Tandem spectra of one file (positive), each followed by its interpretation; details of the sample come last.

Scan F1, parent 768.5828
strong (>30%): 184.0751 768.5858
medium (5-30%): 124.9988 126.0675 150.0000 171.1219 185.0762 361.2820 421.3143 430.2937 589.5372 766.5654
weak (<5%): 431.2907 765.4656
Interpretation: Tentative composition C44H83NO7P+. A better scan would help confirm this. Estimated probability 0.78. RT 574 s.
Peaks: 768.5858 C44H83NO7P+ precursor; 430.2937 C19H45NO7P+; 124.9988 C2H6O4P+

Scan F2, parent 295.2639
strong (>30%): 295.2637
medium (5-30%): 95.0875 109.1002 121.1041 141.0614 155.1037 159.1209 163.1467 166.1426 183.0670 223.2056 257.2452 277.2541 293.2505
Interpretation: Likely formula C19H34O2 ([M+H]+, ion C19H35O2+). RT 577 s.

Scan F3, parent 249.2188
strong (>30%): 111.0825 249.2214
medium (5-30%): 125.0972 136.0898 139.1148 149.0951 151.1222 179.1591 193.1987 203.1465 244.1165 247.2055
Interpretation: Tentative composition C15H30NaO+. Another ion of the same compound would help confirm this. RT 582 s.

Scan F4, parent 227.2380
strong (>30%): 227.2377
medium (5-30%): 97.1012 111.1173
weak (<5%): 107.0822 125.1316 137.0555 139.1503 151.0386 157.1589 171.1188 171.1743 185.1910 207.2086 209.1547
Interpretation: Tentative composition C15H31O+. Estimated probability 0.82. RT 583 s.
Peaks: 227.2377 C15H31O+ precursor; 185.1910 C12H25O+; 171.1743 C11H23O+; 157.1589 C10H21O+; 125.1316 C9H17+; 111.1173 C8H15+; 97.1012 C7H13+

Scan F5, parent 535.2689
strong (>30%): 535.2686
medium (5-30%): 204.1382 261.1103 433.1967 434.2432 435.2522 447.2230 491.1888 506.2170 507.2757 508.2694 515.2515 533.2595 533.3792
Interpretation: Mass differences fit CO to 507.2757. Formula: undetermined. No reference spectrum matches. RT 584 s.

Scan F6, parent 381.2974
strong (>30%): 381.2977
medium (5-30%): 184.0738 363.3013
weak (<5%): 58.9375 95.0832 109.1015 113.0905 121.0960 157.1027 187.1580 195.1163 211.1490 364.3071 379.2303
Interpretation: Fragments with one fitting formula: 157.1027 C12H13+, 109.1015 C8H13+. Formula: undetermined. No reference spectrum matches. RT 593 s.

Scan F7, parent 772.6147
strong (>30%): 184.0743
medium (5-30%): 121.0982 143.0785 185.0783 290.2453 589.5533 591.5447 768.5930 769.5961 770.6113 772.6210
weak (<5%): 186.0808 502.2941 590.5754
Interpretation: Tentatively the lipid PC O-36:2 (C44H86NO7P, [M+H]+). A better scan would help confirm this. Estimated probability 0.54. RT 595 s.
Peaks: 772.6210 C44H87NO7P+ precursor; 591.5447 C35H76O4P+; 184.0743 C5H15NO4P+

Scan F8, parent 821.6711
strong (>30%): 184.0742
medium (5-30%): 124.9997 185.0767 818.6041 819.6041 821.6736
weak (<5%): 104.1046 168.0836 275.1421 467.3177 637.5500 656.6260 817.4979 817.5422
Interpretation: Tentative composition C45H94N2O8P+. Estimated probability 0.62. RT 596 s.
Peaks: 821.6736 C45H94N2O8P+ precursor; 184.0742 C5H15NO4P+

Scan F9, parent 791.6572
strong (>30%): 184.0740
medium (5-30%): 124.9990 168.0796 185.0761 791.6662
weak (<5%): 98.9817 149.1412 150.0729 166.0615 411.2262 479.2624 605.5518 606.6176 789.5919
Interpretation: Tentative composition C44H92N2O7P+. A better scan would help confirm this. Estimated probability 0.61. RT 597 s.
Peaks: 791.6662 C44H92N2O7P+ precursor; 184.0740 C5H15NO4P+; 168.0796 C5H15NO3P+

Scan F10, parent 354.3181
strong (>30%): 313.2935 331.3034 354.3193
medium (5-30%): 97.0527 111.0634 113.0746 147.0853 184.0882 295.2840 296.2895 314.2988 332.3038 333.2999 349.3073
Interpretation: Formula: undetermined. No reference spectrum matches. RT 601 s.

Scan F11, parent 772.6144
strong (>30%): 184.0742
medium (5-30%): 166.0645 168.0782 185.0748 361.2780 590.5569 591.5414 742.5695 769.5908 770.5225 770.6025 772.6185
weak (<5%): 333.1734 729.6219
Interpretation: Tentatively the lipid PC O-36:2 (C44H86NO7P, [M+H]+). A better scan would help confirm this. Estimated probability 0.56. RT 614 s.
Peaks: 772.6185 C44H87NO7P+ precursor; 729.6219 C43H86O6P+; 184.0742 C5H15NO4P+; 168.0782 C5H15NO3P+

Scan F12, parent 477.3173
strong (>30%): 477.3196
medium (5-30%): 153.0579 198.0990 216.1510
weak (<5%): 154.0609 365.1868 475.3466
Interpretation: Tentative composition C26H46NaO6+. A better scan would help confirm this. RT 615 s.

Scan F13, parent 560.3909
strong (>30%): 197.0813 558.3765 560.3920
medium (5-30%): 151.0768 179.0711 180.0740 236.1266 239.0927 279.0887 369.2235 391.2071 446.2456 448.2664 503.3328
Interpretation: Tentative composition C31H55NNaO6+. Estimated probability 0.59. RT 616 s.
Peaks: 560.3920 C31H55NNaO6+ precursor; 503.3328 C28H48NaO6+; 448.2664 C23H39NNaO6+; 391.2071 C20H32NaO6+; 369.2235 C18H34NaO6+; 239.0927 C12H15O5+; 236.1266 C11H19NNaO3+; 197.0813 C10H13O4+; 179.0711 C10H11O3+; 151.0768 C9H11O2+

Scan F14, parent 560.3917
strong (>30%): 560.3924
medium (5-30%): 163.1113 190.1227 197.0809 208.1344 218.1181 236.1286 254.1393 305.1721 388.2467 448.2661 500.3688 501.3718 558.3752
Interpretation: Likely formula C31H55NO6 ([M+Na]+, ion C31H55NNaO6+). Estimated probability 0.82. RT 620 s.
Peaks: 560.3924 C31H55NNaO6+ precursor; 500.3688 C29H51NNaO4+; 448.2661 C23H39NNaO6+; 388.2467 C21H35NNaO4+; 305.1721 C16H26NaO4+; 254.1393 C13H20NO4+; 236.1286 C13H18NO3+; 218.1181 C13H16NO2+; 208.1344 C12H18NO2+; 197.0809 C10H13O4+; 190.1227 C12H16NO+; 163.1113 C11H15O+

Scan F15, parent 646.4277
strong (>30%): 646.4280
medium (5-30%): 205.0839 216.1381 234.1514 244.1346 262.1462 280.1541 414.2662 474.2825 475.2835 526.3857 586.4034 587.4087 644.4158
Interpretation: Likely formula C35H61NO8 ([M+Na]+, ion C35H61NNaO8+). A better scan would help confirm this. Estimated probability 0.70. RT 621 s.
Peaks: 646.4280 C35H61NNaO8+ precursor; 526.3857 C31H53NNaO4+; 474.2825 C25H41NNaO6+; 262.1462 C15H20NO3+; 244.1346 C15H18NO2+; 205.0839 C10H14NaO3+

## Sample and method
Sample origin: Tunicata
Acquired on: Bruker Maxis qTOF
Preparation in this study: Tunicate extracts analysed on a Bruker Maxis qTOF mass spectrometer.
Sample: setting: South Africa marine collection; material: tunicate extract; method: Bruker Maxis qTOF
Project: South African Tunicate Collection
Repository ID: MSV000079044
